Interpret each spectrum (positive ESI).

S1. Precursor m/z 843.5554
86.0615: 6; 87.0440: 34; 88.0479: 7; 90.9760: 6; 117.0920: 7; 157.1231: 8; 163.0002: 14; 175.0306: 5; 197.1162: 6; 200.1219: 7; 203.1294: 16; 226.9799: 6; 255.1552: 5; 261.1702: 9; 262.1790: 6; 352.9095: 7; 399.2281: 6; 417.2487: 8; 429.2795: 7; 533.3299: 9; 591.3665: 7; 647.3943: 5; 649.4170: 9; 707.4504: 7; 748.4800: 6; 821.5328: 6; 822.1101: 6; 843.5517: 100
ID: Fragments with one fitting formula: 87.0440 C4H7O2+, 86.0615 C4H8NO+. Formula: undetermined. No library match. Eluted at 10.3 min.

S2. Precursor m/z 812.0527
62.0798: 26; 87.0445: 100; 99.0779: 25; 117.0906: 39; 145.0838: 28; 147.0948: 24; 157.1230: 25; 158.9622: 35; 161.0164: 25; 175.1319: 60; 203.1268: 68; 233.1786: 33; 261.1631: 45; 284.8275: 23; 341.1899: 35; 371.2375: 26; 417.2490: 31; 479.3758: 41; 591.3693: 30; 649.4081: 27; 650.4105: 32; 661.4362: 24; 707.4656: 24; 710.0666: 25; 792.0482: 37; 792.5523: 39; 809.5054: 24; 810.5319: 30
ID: Losses from the precursor: HF to 792.0482. Fragments with one fitting formula: 87.0445 C4H7O2+. Formula: undetermined. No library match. Eluted at 10.1 min.

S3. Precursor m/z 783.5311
87.0439: 100 (C4H7O2+); 88.0461: 35; 107.9664: 38; 157.1357: 22; 184.0720: 61 (C5H15NO4P+); 185.8898: 25; 200.1192: 37; 203.1300: 35; 233.1726: 39; 242.8511: 34; 261.1684: 29 (C13H25O5+); 319.2074: 38 (C23H27O+); 400.2339: 29; 417.2466: 27; 475.2936: 32; 475.3412: 26; 527.2400: 23 (C26H40O9P+); 533.3195: 29; 534.3339: 27 (C30H49NO5P+); 591.3793: 33; 651.4080: 23; 708.4605: 28 (C39H67NO8P+ (C3H9NO lost)); 747.4911: 25; 762.4937: 40; 763.5388: 24; 765.4750: 23; 778.4273: 24; 779.5338: 23
ID: Tentatively the lipid PC 34:6;O (C42H72NO9P, [M+NH4]+). Eluted at 10.0 min.

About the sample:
Species: Homo sapiens
MS platform: maXis
Study design: Untargeted LC-MS metabolomics of human breast milk samples to detect maternal drugs and dietary compounds in milk. The runs are milk samples from mothers plus blanks; there is no experimental group design.
Sample: material: breast milk; method: RPLC positive mode, maXis impact HD
Dataset: human breast milk metabolomics (positive mode)
Keywords: breast milk, prenatal, drugs
